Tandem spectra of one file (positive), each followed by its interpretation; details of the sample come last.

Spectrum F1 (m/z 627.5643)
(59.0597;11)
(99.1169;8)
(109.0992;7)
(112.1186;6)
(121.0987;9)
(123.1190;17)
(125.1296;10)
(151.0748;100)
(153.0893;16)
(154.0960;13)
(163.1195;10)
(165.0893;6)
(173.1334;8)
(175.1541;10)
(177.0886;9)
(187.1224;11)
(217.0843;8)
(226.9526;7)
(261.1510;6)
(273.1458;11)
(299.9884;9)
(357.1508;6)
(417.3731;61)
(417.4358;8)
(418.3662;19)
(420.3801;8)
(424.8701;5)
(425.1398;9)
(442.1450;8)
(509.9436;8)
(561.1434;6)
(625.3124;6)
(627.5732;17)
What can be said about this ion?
Low-mass fragments fit 99.1169 C7H15+, 59.0597 C2H7N2+. Ranked ion formulas (unconfirmed): C37H75N2O5+ (31% of fragment height). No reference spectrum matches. Retention time: 1258 s.

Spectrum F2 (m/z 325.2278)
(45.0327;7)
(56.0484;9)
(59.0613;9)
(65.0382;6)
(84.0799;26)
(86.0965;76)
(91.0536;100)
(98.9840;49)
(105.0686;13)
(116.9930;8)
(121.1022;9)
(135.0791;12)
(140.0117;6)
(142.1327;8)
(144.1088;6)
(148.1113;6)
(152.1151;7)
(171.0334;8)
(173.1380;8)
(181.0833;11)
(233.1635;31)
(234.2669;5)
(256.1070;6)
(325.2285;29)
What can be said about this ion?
Likely Denatonium, CC[N+](CC)(CC(=O)Nc1c(C)cccc1C)Cc1ccccc1 (C21H29N2O, [M]+). Retention time: 1256 s.
Assigned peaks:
m/z 325.2285 C21H29N2O+ precursor
m/z 233.1635 C14H21N2O+ (loss of C7H8)
m/z 148.1113 C10H14N+
m/z 91.0536 C7H7+ benzyl/tropylium
m/z 86.0965 C5H12N+
m/z 84.0799 C5H10N+
m/z 65.0382 C5H5+
m/z 45.0327 C2H5O+
Structure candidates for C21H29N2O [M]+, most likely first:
Denatonium, CC[N+](CC)(CC(=O)Nc1c(C)cccc1C)Cc1ccccc1, p=0.85
none of these, p=0.15

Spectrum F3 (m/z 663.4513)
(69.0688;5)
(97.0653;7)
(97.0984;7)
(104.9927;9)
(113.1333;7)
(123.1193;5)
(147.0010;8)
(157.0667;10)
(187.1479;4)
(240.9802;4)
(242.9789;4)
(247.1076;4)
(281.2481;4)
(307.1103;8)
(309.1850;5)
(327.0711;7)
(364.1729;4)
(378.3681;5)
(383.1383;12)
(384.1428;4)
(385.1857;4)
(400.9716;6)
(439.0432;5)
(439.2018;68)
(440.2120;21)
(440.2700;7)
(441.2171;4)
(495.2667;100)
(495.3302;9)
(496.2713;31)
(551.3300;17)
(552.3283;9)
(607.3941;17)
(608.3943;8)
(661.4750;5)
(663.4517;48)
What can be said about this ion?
Tentatively Tris(2,4-di-tert-butylphenyl)phosphate, CC(C)(C)c1ccc(OP(=O)(Oc2ccc(C(C)(C)C)cc2C(C)(C)C)Oc2ccc(C(C)(C)C)cc2C(C)(C)C)c(C(C)(C)C)c1 or a related isomer (C42H63O4P, [M+H]+). Class: Organic phosphoric acids and derivatives. Retention time: 1256 s.
Assigned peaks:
m/z 663.4517 C42H64O4P+ precursor
m/z 495.2667 C30H40O4P+
m/z 440.2120 C26H33O4P+•
m/z 439.2018 C26H32O4P+
m/z 307.1103 C23H15O+
m/z 187.1479 C14H19+
m/z 113.1333 C8H17+
m/z 97.0653 C6H9O+
m/z 69.0688 C5H9+
Structure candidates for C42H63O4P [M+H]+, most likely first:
Tris(2,4-di-tert-butylphenyl)phosphate, CC(C)(C)c1ccc(OP(=O)(Oc2ccc(C(C)(C)C)cc2C(C)(C)C)Oc2ccc(C(C)(C)C)cc2C(C)(C)C)c(C(C)(C)C)c1, p=0.22
none of these, p=0.78

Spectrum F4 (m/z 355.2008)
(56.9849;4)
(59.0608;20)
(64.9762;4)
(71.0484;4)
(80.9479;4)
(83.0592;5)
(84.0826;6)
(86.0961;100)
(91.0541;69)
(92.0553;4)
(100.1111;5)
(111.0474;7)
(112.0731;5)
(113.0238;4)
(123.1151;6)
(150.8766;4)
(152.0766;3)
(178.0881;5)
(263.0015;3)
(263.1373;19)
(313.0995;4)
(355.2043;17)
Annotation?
Low-mass fragments fit 91.0541 C7H7+, 86.0961 C5H12N+, 59.0608 C2H7N2+. Ranked ion formulas (unconfirmed): C21H27N2O3+ (37% of fragment height). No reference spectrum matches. Retention time: 1262 s.

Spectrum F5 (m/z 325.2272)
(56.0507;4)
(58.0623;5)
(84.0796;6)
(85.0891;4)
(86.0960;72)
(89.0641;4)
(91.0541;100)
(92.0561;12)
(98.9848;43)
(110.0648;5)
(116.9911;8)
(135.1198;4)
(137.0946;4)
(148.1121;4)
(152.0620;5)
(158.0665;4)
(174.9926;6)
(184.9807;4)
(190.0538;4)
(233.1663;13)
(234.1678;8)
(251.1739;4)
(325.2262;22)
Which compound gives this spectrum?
Likely Denatonium, CC[N+](CC)(CC(=O)Nc1c(C)cccc1C)Cc1ccccc1 (C21H29N2O, [M]+). Class: Carboxylic acids and derivatives. This scan alone may not settle the call. Retention time: 1269 s.
Assigned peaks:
m/z 325.2262 C21H29N2O+ precursor
m/z 148.1121 C10H14N+
m/z 91.0541 C7H7+ benzyl/tropylium
m/z 86.0960 C5H12N+
Structure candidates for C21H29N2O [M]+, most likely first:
Denatonium, CC[N+](CC)(CC(=O)Nc1c(C)cccc1C)Cc1ccccc1, p=0.84
none of these, p=0.16

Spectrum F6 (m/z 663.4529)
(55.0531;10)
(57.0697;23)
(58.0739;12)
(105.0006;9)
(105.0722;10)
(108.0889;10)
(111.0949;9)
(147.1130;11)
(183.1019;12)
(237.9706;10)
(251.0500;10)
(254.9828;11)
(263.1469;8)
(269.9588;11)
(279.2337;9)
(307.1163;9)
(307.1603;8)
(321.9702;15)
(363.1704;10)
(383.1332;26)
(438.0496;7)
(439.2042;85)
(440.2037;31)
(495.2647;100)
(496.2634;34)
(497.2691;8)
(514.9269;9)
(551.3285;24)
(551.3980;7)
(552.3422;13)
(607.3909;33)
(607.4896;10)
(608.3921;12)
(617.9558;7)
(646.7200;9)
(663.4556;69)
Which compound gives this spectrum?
Tentatively Tris(2,4-di-tert-butylphenyl)phosphate, CC(C)(C)c1ccc(OP(=O)(Oc2ccc(C(C)(C)C)cc2C(C)(C)C)Oc2ccc(C(C)(C)C)cc2C(C)(C)C)c(C(C)(C)C)c1 or a related isomer (C42H63O4P, [M+H]+). Class: Organic phosphoric acids and derivatives. Retention time: 1269 s.
Assigned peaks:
m/z 663.4556 C42H64O4P+ precursor
m/z 607.3909 C38H56O4P+ (loss of C4H8)
m/z 551.3285 C34H48O4P+
m/z 495.2647 C30H40O4P+
m/z 439.2042 C26H32O4P+
m/z 363.1704 C20H28O4P+
m/z 57.0697 C4H9+
Structure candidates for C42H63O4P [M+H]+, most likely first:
Tris(2,4-di-tert-butylphenyl)phosphate, CC(C)(C)c1ccc(OP(=O)(Oc2ccc(C(C)(C)C)cc2C(C)(C)C)Oc2ccc(C(C)(C)C)cc2C(C)(C)C)c(C(C)(C)C)c1, p=0.22
CC(C)(C)c1cc(OP(=O)(Oc2ccc(C(C)(C)C)cc2C(C)(C)C)Oc2ccc(C(C)(C)C)cc2C(C)(C)C)cc(C(C)(C)C)c1, p=0.05
tris(2,5-ditert-butylphenyl) phosphate, CC(C)(C)c1ccc(C(C)(C)C)c(OP(=O)(Oc2cc(C(C)(C)C)ccc2C(C)(C)C)Oc2cc(C(C)(C)C)ccc2C(C)(C)C)c1, p=0.05
tris(2,6-ditert-butylphenyl) phosphate, CC(C)(C)c1cccc(C(C)(C)C)c1OP(=O)(Oc1c(C(C)(C)C)cccc1C(C)(C)C)Oc1c(C(C)(C)C)cccc1C(C)(C)C, p=0.04
tris(2,3-ditert-butylphenyl) phosphate, CC(C)(C)c1cccc(OP(=O)(Oc2cccc(C(C)(C)C)c2C(C)(C)C)Oc2cccc(C(C)(C)C)c2C(C)(C)C)c1C(C)(C)C, p=0.04
none of these, p=0.60

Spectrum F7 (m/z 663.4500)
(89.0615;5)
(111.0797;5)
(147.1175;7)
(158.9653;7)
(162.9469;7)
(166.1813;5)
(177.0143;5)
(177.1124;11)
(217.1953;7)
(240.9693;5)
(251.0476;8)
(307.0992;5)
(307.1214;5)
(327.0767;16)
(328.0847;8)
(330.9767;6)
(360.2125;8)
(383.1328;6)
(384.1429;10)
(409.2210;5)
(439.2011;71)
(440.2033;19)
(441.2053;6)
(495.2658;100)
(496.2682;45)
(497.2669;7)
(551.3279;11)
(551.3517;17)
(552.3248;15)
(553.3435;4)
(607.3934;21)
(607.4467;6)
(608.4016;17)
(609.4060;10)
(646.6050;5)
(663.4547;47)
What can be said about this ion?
Likely Tris(2,4-di-tert-butylphenyl)phosphate, CC(C)(C)c1ccc(OP(=O)(Oc2ccc(C(C)(C)C)cc2C(C)(C)C)Oc2ccc(C(C)(C)C)cc2C(C)(C)C)c(C(C)(C)C)c1 (C42H63O4P, [M+H]+). Class: Organic phosphoric acids and derivatives. Retention time: 1256 s.
Assigned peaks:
m/z 663.4547 C42H64O4P+ precursor
m/z 609.4060 C38H58O4P+ (loss of C4H6)
m/z 553.3435 C34H50O4P+
m/z 551.3279 C34H48O4P+
m/z 495.2658 C30H40O4P+
m/z 439.2011 C26H32O4P+
m/z 327.0767 C18H16O4P+
m/z 217.1953 C16H25+
m/z 147.1175 C11H15+
m/z 111.0797 C7H11O+
Structure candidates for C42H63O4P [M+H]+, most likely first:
Tris(2,4-di-tert-butylphenyl)phosphate, CC(C)(C)c1ccc(OP(=O)(Oc2ccc(C(C)(C)C)cc2C(C)(C)C)Oc2ccc(C(C)(C)C)cc2C(C)(C)C)c(C(C)(C)C)c1, p=0.80
none of these, p=0.20

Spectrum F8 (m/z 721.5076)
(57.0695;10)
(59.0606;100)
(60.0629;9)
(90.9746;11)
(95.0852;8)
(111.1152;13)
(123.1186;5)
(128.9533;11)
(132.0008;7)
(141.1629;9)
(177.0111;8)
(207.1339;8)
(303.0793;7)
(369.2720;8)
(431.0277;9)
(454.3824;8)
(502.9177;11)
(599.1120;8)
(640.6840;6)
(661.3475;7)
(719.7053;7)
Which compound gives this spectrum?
Low-mass fragments fit 95.0852 C7H11+, 59.0606 C2H7N2+, 57.0695 C4H9+. No formula scored well. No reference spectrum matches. Retention time: 1264 s.

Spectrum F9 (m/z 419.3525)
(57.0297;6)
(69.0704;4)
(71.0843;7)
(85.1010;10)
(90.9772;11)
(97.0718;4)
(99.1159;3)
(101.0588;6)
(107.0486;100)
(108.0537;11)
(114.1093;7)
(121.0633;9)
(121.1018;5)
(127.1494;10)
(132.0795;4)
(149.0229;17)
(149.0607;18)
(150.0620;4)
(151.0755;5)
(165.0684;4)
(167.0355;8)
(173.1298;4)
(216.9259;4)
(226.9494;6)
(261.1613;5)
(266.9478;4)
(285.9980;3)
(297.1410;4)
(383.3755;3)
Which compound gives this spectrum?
Ion C27H47O3+, likely [M+H]+ of C27H46O3; structure open. This scan alone may not settle the call. Retention time: 1262 s.
Assigned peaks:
m/z 151.0755 C9H11O2+
m/z 121.1018 C9H13+
m/z 107.0486 C7H7O+
m/z 101.0588 C5H9O2+
m/z 85.1010 C6H13+
m/z 69.0704 C5H9+
Structure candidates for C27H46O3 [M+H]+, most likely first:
octadecyl 3-(4-hydroxyphenyl)propanoate, CCCCCCCCCCCCCCCCCCOC(=O)CCc1ccc(O)cc1, p=0.27
3-(4-octadecoxyphenyl)propanoic acid, CCCCCCCCCCCCCCCCCCOc1ccc(CCC(=O)O)cc1, p=0.03
none of these, p=0.70

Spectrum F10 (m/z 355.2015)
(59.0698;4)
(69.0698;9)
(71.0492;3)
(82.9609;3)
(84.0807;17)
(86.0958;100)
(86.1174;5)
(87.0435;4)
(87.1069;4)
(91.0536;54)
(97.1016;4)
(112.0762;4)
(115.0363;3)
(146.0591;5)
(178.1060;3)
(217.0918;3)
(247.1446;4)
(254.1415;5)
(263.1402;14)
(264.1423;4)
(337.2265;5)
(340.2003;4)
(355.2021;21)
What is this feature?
Low-mass fragments fit 91.0536 C7H7+, 86.0958 C5H12N+, 84.0807 C5H10N+, 69.0698 C5H9+. Ranked ion formulas (unconfirmed): C21H27N2O3+ (59% of fragment height). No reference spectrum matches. Retention time: 1262 s.

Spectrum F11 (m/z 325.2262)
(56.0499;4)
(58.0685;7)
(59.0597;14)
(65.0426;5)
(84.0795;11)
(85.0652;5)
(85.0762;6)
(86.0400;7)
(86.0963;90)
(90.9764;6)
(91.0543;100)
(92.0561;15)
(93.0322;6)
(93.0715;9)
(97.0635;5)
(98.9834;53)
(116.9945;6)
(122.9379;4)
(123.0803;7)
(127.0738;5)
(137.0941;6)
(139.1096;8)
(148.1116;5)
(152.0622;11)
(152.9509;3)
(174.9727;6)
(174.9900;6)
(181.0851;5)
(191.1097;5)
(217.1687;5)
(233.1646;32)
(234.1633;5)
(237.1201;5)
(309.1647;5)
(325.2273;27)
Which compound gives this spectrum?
Likely Denatonium, CC[N+](CC)(CC(=O)Nc1c(C)cccc1C)Cc1ccccc1 (C21H29N2O, [M]+). Class: Carboxylic acids and derivatives. Retention time: 1269 s.
Assigned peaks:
m/z 325.2273 C21H29N2O+ precursor
m/z 233.1646 C14H21N2O+ (loss of C7H8)
m/z 217.1687 C14H21N2+
m/z 152.0622 C12H8+•
m/z 148.1116 C10H14N+
m/z 123.0803 C8H11O+
m/z 91.0543 C7H7+ benzyl/tropylium
m/z 86.0963 C5H12N+
m/z 85.0762 C4H9N2+
m/z 85.0652 C5H9O+
m/z 59.0597 C2H7N2+
Structure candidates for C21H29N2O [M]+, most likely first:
Denatonium, CC[N+](CC)(CC(=O)Nc1c(C)cccc1C)Cc1ccccc1, p=0.86
none of these, p=0.14

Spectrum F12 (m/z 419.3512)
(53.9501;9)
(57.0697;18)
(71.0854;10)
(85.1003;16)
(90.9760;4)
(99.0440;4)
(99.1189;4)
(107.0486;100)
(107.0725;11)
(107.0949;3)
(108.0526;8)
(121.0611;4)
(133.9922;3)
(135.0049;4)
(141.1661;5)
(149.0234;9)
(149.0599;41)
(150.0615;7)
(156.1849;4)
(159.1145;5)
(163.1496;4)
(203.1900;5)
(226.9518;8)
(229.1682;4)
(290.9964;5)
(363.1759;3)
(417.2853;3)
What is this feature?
Ion C27H47O3+, likely [M+H]+ of C27H46O3; structure open. This scan alone may not settle the call. Retention time: 1261 s.
Assigned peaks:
m/z 149.0599 C9H9O2+
m/z 107.0486 C7H7O+
m/z 85.1003 C6H13+
m/z 71.0854 C5H11+
m/z 57.0697 C4H9+
Structure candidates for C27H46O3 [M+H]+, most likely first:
octadecyl 3-(4-hydroxyphenyl)propanoate, CCCCCCCCCCCCCCCCCCOC(=O)CCc1ccc(O)cc1, p=0.30
3-(4-octadecoxyphenyl)propanoic acid, CCCCCCCCCCCCCCCCCCOc1ccc(CCC(=O)O)cc1, p=0.03
none of these, p=0.67

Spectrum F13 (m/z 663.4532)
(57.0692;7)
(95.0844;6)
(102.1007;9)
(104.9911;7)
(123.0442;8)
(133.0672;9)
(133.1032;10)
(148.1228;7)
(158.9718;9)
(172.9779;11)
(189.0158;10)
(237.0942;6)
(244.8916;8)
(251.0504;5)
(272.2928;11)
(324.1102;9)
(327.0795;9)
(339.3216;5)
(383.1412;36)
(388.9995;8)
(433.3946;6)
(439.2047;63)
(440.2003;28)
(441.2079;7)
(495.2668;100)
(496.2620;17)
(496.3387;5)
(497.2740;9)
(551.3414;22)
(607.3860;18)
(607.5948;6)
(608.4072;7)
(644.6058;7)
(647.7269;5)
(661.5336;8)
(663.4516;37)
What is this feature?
Ion C42H64O4P+, likely [M+H]+ of C42H63O4P; structure open. Retention time: 1269 s.

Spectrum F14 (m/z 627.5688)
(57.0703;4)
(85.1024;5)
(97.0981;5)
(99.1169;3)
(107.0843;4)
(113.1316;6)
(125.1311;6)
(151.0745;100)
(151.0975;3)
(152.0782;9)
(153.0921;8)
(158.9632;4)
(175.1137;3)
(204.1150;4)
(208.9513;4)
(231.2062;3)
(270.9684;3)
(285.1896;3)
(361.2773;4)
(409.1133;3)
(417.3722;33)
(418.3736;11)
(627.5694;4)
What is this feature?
Ion formula probably C42H75O3+. Retention time: 1257 s.
Assigned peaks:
m/z 627.5694 C42H75O3+ precursor
m/z 417.3722 C28H49O2+
m/z 151.0745 C9H11O2+
m/z 113.1316 C8H17+
m/z 57.0703 C4H9+

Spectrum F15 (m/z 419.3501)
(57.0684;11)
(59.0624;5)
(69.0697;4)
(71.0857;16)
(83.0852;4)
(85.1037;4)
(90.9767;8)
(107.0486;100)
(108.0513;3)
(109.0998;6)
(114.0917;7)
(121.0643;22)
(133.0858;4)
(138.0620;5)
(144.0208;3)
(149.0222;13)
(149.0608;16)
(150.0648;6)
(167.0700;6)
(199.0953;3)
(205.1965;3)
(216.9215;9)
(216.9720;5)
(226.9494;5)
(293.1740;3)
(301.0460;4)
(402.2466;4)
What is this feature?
Ion C27H47O3+, likely [M+H]+ of C27H46O3; structure open. This scan alone may not settle the call. Retention time: 1261 s.
Assigned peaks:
m/z 167.0700 C9H11O3+
m/z 121.0643 C8H9O+
m/z 107.0486 C7H7O+
m/z 83.0852 C6H11+
m/z 71.0857 C5H11+
m/z 69.0697 C5H9+
Structure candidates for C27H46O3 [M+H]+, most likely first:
octadecyl 3-(4-hydroxyphenyl)propanoate, CCCCCCCCCCCCCCCCCCOC(=O)CCc1ccc(O)cc1, p=0.29
none of these, p=0.71

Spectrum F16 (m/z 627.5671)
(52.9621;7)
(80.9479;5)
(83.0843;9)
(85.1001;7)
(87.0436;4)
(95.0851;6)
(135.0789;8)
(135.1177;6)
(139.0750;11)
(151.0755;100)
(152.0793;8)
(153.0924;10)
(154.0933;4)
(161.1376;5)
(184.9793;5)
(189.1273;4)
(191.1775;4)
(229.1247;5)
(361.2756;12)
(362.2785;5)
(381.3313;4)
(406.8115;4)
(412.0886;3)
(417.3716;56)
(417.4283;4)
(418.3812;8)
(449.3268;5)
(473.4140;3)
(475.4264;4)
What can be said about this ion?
Ion C42H75O3+, likely [M+H]+ of C42H74O3; structure open. This scan alone may not settle the call. Retention time: 1257 s.
Assigned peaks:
m/z 417.3716 C28H49O2+
m/z 151.0755 C9H11O2+
m/z 139.0750 C8H11O2+
m/z 95.0851 C7H11+
m/z 87.0436 C4H7O2+
m/z 85.1001 C6H13+
Structure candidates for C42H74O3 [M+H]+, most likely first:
CCCCCCCCCCCCCC(=O)Oc1cc2c(c(C)c1C)OC(C)(CCCC(C)CCCC(C)CCCC(C)C)CC2 (in silico), p=0.11
none of these, p=0.89

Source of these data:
Species: Nepenthes x ventrata
Mass spectrometer: Bruker Daltonics maXis series
This injection: material: leaf blade; extract: non-polar (MTBE); time: 72 h; method: diluted 1:10 injection, positive mode; treatment: fed Drosophila melanogaster
Title: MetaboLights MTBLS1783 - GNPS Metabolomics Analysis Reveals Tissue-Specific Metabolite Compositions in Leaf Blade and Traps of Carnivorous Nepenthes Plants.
Tags: GNPS Metabolomics MetaboLights
